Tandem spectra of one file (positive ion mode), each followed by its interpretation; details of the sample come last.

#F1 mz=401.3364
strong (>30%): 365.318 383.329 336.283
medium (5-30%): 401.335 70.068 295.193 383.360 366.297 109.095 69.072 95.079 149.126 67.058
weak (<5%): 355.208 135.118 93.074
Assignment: Best ion formula, uncertain: C22H45N2O4+. RT 24.1 min.
Structure candidates for C22H44N2O4 [M+H]+, most likely first: CCCCCCCCCCCCCCC(O)CC(=O)NCCCC(N)C(=O)O (in silico) 10% | CCCCCCCCCCCCCCCCCCN1C(=O)N(CO)C(O)C1O 6% | other 84%
Peaks: 365.318 C22H41N2O2+ | 383.329 C22H43N2O3+ | 401.335 C22H45N2O4+ precursor

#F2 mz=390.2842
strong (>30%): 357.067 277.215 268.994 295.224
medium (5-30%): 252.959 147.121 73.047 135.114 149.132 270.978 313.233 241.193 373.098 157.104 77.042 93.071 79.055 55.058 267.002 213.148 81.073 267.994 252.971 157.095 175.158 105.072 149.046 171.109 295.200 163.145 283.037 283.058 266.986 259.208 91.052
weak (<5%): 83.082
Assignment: Best ion formula, uncertain: C20H40NO6+. Some main peaks are unassigned, so the spectrum may be mixed. RT 24.2 min.

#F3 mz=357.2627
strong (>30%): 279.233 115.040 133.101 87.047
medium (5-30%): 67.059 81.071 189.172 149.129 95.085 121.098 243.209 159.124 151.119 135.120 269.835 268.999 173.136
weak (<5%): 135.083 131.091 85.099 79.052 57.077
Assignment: Best ion formula, uncertain: C20H37O5+. RT 24.2 min.
Peaks: 81.071 C6H9+ | 95.085 C7H11+ | 115.040 C5H7O3+ | 133.101 C10H13+ | 279.233 C18H31O2+

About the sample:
Source given for the study: vinegar
Mass spectrometer: Agilent 5977B,  TripleTOF5600
Material: commercial vinegar
Study: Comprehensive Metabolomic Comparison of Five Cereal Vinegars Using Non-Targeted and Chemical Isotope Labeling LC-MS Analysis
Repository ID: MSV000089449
